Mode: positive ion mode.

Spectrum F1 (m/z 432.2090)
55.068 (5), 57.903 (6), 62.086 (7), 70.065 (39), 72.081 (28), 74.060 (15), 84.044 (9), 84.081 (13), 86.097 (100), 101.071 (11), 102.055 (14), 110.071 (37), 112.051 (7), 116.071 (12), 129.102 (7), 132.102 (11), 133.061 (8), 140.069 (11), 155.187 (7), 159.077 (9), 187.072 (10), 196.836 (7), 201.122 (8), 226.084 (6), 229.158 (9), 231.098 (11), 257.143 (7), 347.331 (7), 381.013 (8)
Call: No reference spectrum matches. No formula scored well. Low-mass fragments fit 132.102 C6H14NO2+, 116.071 C5H10NO2+, 102.055 C4H8NO2+, 101.071 C4H9N2O+, 86.097 C5H12N+, 84.081 C5H10N+, 84.044 C4H6NO+, 74.060 C3H8NO+, 72.081 C4H10N+, 70.065 C4H8N+. Often a marker: 86.097 (leucine or isoleucine immonium), 70.065 (proline immonium); isomers are possible. Retention time: 1.0 min.

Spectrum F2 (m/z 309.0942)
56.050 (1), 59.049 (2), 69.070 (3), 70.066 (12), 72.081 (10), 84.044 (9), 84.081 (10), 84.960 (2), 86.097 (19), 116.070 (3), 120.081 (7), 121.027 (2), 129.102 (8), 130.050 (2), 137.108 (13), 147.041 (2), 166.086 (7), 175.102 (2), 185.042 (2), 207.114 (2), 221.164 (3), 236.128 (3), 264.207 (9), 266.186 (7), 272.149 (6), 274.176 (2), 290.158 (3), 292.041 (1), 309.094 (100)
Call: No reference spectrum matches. No formula scored well. Low-mass fragments fit 130.050 C5H8NO3+, 120.081 C8H10N+, 116.070 C5H10NO2+, 86.097 C5H12N+, 84.081 C5H10N+, 84.044 C4H6NO+, 72.081 C4H10N+, 70.066 C4H8N+, 69.070 C5H9+, 59.049 C3H7O+, 56.050 C3H6N+. Often a marker: 120.081 (phenylalanine immonium), 86.097 (leucine or isoleucine immonium), 84.081 (lysine or pipecolate immonium); isomers are possible. Retention time: 1.0 min.

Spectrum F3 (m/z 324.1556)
60.045 (2), 70.065 (10, C4H8N+), 72.081 (7, C4H10N+), 74.060 (7, C3H8NO+), 81.070 (2), 84.045 (4), 84.081 (6, C5H10N+), 85.028 (3), 86.096 (14, C5H12N+), 87.055 (4), 102.055 (2), 110.071 (2), 120.067 (14), 120.081 (100, C8H10N+), 121.084 (8), 129.102 (6, C6H13N2O+), 130.097 (5, C5H12N3O+), 157.101 (2), 162.092 (3), 177.102 (55, C10H13N2O+), 178.106 (7), 187.072 (2), 205.097 (7, C11H13N2O2+), 207.113 (33, C11H15N2O2+), 208.116 (3), 221.128 (11, C12H17N2O2+), 222.133 (2), 235.109 (2), 249.122 (11, C13H17N2O3+), 250.741 (2), 265.208 (2), 306.144 (10, C15H20N3O4+)
Call: Tentatively Gly-Phe-Thr, CC(O)C(NC(=O)C(Cc1ccccc1)NC(=O)CN)C(=O)O or a related isomer (C15H21N3O5, [M+H]+). Estimated probability 0.59. Retention time: 1.0 min.
Ranked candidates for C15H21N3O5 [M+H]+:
Gly-Phe-Thr, CC(O)C(NC(=O)C(Cc1ccccc1)NC(=O)CN)C(=O)O: 59%
Phe-Gly-Thr, CC(O)C(NC(=O)CNC(=O)C(N)Cc1ccccc1)C(=O)O: 5%
other: 36%

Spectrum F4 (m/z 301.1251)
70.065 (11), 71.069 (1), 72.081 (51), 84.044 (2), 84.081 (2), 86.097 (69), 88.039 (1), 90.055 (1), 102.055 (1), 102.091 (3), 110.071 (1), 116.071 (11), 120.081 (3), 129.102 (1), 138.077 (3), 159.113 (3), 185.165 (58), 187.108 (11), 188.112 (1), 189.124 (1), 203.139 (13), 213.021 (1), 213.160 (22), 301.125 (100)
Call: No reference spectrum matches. No formula scored well. Low-mass fragments fit 86.097 C5H12N+, 72.081 C4H10N+, 70.065 C4H8N+. Often a marker: 86.097 (leucine or isoleucine immonium), 70.065 (proline immonium); isomers are possible. Retention time: 0.9 min.

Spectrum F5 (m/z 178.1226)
55.935 (3), 58.066 (20, C3H8N+), 59.069 (1), 59.073 (1), 72.937 (1), 73.029 (1), 88.022 (1), 88.969 (1), 90.948 (1), 91.054 (10, C7H7+), 107.950 (1), 113.964 (1), 119.049 (47, C8H7O+), 120.053 (4), 125.961 (1), 128.951 (8), 131.974 (1), 135.945 (4), 146.961 (5), 147.044 (1), 149.012 (1), 153.956 (2), 155.975 (1), 158.961 (1), 160.040 (1), 178.123 (100, C11H16NO+ (precursor))
Call: Tentatively trimethyl(phenacyl)azanium, C[N+](C)(C)CC(=O)c1ccccc1 or a related isomer (C11H16NO, [M]+). Estimated probability 0.51. Retention time: 1.0 min.
Ranked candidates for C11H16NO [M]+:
trimethyl(phenacyl)azanium, C[N+](C)(C)CC(=O)c1ccccc1: 44%
other: 56%

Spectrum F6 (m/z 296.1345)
55.055 (2), 57.034 (2), 63.950 (2), 69.070 (3), 70.065 (10, C4H8N+), 71.050 (2), 72.081 (4, C4H10N+), 81.070 (10, C6H9+), 84.044 (2), 84.081 (12, C5H10N+), 84.960 (2), 85.029 (8, C4H5O2+), 86.097 (27, C5H12N+), 87.100 (2), 97.102 (2), 99.080 (10, C6H11O+), 109.101 (2), 110.071 (4), 120.081 (9, C8H10N+), 127.039 (3), 129.102 (3), 130.065 (3), 136.076 (9, C8H10NO+), 145.050 (8), 156.905 (2), 162.056 (3), 164.093 (100, C7H10N5+), 165.096 (5), 176.937 (2), 232.928 (18), 250.939 (8), 254.910 (3), 283.850 (2), 296.130 (18)
Call: Tentatively n6-ethyladenosine, CCNc1ncnc2c1ncn2C1OC(CO)C(O)C1O or a related isomer (C12H17N5O4, [M+H]+). Estimated probability 0.58. Retention time: 1.0 min.
Ranked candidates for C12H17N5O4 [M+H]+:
N6,N6-Dimethyladenosine, CN(C)c1ncnc2c1ncn2C1OC(CO)C(O)C1O: 21%
n6-ethyladenosine, CCNc1ncnc2c1ncn2C1OC(CO)C(O)C1O: 4%
other: 75%

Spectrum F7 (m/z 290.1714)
56.050 (6, C3H6N+), 56.965 (4), 70.065 (17, C4H8N+), 72.081 (17, C4H10N+), 74.060 (77, C3H8NO+), 84.045 (16, C4H6NO+), 84.081 (11, C5H10N+), 84.960 (19), 86.097 (72, C5H12N+), 90.977 (22), 105.070 (38, C8H9+), 110.071 (4, C5H8N3+), 129.102 (5, C6H13N2O+), 129.143 (4), 131.082 (55, C5H11N2O2+), 132.102 (49, C6H14NO2+), 143.118 (38, C7H15N2O+), 159.077 (73, C6H11N2O3+), 171.113 (4), 173.129 (5, C8H17N2O2+), 189.124 (52, C8H17N2O3+), 192.033 (7), 192.911 (15), 215.050 (4), 217.066 (7), 220.906 (5), 229.133 (5), 243.043 (6), 245.149 (5, C11H21N2O4+), 248.900 (17), 261.054 (100), 262.058 (21), 266.912 (4), 279.064 (22), 280.067 (4), 290.169 (6, C12H24N3O5+ (precursor))
Call: Ion C12H24N3O5+, likely [M+H]+ of C12H23N3O5; structure open. Estimated probability 0.99. Retention time: 1.0 min.

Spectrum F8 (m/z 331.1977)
70.065 (8, C4H8N+), 72.081 (87, C4H10N+), 84.045 (3), 84.081 (4, C5H10N+), 86.097 (100, C5H12N+), 87.056 (3), 88.039 (3), 89.071 (7, C3H9N2O+), 116.071 (3), 118.086 (4), 120.065 (5, C4H10NO3+), 127.087 (10, C6H11N2O+), 132.102 (7, C6H14NO2+), 141.102 (12, C7H13N2O+), 149.060 (25, C9H9O2+), 152.071 (4, C8H10NO2+), 154.097 (5, C7H12N3O+), 155.082 (5, C7H11N2O2+), 169.097 (13, C8H13N2O2+), 182.093 (3), 183.077 (6, C8H11N2O3+), 185.165 (63, C10H21N2O+), 186.124 (65, C8H16N3O2+), 187.127 (5), 199.180 (8, C11H23N2O+), 200.104 (7, C8H14N3O3+), 201.123 (3), 213.160 (26, C11H21N2O2+), 214.119 (18, C9H16N3O3+), 215.140 (6, C10H19N2O3+), 217.119 (6, C9H17N2O4+), 227.175 (3), 233.149 (4, C10H21N2O4+), 297.144 (3), 313.189 (5, C14H25N4O4+), 314.207 (5)
Call: Tentatively Asn-Val-Val, CC(C)C(NC(=O)C(NC(=O)C(N)CC(N)=O)C(C)C)C(=O)O or a related isomer (C14H26N4O5, [M+H]+). Estimated probability 0.52. Retention time: 0.9 min.
Ranked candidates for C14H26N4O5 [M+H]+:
Asn-Val-Val, CC(C)C(NC(=O)C(NC(=O)C(N)CC(N)=O)C(C)C)C(=O)O: 37%
other: 63%

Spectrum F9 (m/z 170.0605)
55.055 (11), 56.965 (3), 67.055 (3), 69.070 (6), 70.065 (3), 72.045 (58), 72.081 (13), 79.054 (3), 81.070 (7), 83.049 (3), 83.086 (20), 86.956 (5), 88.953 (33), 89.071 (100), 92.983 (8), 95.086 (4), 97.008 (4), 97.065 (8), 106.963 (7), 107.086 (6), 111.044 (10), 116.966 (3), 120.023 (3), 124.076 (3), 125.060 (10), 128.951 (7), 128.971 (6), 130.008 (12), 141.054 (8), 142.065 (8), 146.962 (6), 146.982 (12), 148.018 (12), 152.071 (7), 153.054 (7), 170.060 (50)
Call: Tentative composition C11H8NO+. Possibly formed in the source. Some main peaks are unassigned, so the spectrum may be mixed. Retention time: 1.0 min.

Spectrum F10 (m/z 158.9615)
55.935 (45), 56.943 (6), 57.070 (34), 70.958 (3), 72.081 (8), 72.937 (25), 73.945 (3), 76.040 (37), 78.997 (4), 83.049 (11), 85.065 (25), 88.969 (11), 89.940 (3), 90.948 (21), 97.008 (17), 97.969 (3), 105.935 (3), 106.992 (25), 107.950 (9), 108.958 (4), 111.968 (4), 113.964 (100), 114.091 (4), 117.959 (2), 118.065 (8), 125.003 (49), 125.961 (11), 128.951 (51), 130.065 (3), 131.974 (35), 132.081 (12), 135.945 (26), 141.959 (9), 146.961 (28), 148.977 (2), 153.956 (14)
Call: Likely inorganic or metal-containing ion. Estimated probability 0.80. Retention time: 1.0 min.

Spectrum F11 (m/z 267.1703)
55.055 (3), 70.066 (5, C4H8N+), 72.081 (80, C4H10N+ (*CCCCN)), 73.029 (2), 73.084 (2), 74.001 (2), 84.045 (2), 84.081 (5, C5H10N+), 84.960 (3), 86.096 (3), 95.086 (2), 100.980 (2), 111.093 (2), 112.087 (4), 119.049 (2), 120.081 (16, C8H10N+), 129.102 (4), 136.062 (14), 136.076 (12, C8H10NO+), 137.060 (62, C8H9O2+ (*Cc1ccc(O)c(OC)c1)), 138.063 (2), 179.071 (21, C10H11O3+ (*C(=O)CCc1ccc(O)c(OC)c1)), 208.094 (2), 220.835 (3), 250.144 (100, C14H20NO3+), 251.148 (22), 267.170 (76, C14H23N2O3+ (precursor))
Call: Likely COc1cc(CCC(=O)NCCCCN)ccc1O (C14H22N2O3, [M+H]+). Estimated probability 0.74. Retention time: 0.9 min.
Ranked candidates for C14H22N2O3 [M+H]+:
COc1cc(CCC(=O)NCCCCN)ccc1O: 74%
other: 26%

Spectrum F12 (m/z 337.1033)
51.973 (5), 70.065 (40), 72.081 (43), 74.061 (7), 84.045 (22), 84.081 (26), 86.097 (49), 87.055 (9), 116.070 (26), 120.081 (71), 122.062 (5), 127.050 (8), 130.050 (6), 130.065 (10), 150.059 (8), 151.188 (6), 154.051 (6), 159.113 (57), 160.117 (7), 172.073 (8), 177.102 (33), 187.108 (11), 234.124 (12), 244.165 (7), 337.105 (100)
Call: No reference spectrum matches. Tentative formulas, best first: C15H17N2O7+ (score 0.21, explains 84%). Low-mass fragments fit 130.065 C9H8N+, 130.050 C5H8NO3+, 127.050 C5H7N2O2+, 120.081 C8H10N+, 116.070 C5H10NO2+, 87.055 C3H7N2O+, 86.097 C5H12N+, 84.081 C5H10N+, 84.045 C4H6NO+, 74.061 C3H8NO+, 72.081 C4H10N+, 70.065 C4H8N+. Often a marker: 120.081 (phenylalanine immonium), 86.097 (leucine or isoleucine immonium), 84.081 (lysine or pipecolate immonium); isomers are possible. Retention time: 0.9 min.

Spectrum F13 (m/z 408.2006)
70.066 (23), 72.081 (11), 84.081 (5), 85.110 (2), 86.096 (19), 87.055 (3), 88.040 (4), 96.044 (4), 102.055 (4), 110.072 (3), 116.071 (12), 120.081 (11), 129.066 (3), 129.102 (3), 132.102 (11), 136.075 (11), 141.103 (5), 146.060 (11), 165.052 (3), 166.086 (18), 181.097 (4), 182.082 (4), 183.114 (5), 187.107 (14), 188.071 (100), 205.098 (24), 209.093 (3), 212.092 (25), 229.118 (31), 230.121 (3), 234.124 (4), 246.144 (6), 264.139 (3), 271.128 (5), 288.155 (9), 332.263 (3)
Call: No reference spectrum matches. No formula scored well. Low-mass fragments fit 132.102 C6H14NO2+, 120.081 C8H10N+, 116.071 C5H10NO2+, 86.096 C5H12N+, 72.081 C4H10N+, 70.066 C4H8N+. Often a marker: 86.096 (leucine or isoleucine immonium), 70.066 (proline immonium); isomers are possible. Retention time: 1.0 min.

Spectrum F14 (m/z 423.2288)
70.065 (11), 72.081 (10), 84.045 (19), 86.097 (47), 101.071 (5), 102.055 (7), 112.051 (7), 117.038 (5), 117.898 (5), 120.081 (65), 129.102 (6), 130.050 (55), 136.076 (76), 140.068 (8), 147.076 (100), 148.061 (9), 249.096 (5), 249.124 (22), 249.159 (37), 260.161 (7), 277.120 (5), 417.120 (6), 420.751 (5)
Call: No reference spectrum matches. No formula scored well. Low-mass fragments fit 130.050 C5H8NO3+, 120.081 C8H10N+, 102.055 C4H8NO2+, 101.071 C4H9N2O+, 86.097 C5H12N+, 84.045 C4H6NO+, 72.081 C4H10N+, 70.065 C4H8N+. Often a marker: 120.081 (phenylalanine immonium), 86.097 (leucine or isoleucine immonium), 84.045 (glutamate or glutamine fragment); isomers are possible. Retention time: 0.9 min.

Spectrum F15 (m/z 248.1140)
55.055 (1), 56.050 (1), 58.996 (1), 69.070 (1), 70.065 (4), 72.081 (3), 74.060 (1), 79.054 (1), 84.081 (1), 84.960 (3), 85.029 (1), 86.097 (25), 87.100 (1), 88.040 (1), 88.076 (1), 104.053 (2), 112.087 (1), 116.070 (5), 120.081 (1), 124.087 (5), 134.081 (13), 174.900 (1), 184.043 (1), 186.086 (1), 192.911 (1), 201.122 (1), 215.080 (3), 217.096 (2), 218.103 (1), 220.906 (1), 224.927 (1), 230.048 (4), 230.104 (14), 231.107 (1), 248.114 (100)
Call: Ion C11H14N5O2+, likely [M+H]+ of C11H13N5O2; structure open. Retention time: 0.9 min.

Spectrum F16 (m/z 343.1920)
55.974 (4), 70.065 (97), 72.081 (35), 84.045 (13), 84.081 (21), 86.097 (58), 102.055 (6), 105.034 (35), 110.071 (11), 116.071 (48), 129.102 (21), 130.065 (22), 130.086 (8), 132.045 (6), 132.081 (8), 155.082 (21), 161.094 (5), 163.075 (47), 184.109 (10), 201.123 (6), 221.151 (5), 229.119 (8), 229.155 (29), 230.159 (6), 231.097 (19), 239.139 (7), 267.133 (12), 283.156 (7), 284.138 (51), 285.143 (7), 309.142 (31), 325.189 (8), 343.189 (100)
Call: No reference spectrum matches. No formula scored well. Low-mass fragments fit 132.081 C9H10N+, 130.065 C9H8N+, 116.071 C5H10NO2+, 102.055 C4H8NO2+, 86.097 C5H12N+, 84.081 C5H10N+, 84.045 C4H6NO+, 72.081 C4H10N+, 70.065 C4H8N+. Often a marker: 130.065 (indole methylene), 86.097 (leucine or isoleucine immonium), 84.081 (lysine or pipecolate immonium); isomers are possible. Retention time: 1.0 min.

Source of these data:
Organism: Mus musculus
MS platform: Q Exactive
Study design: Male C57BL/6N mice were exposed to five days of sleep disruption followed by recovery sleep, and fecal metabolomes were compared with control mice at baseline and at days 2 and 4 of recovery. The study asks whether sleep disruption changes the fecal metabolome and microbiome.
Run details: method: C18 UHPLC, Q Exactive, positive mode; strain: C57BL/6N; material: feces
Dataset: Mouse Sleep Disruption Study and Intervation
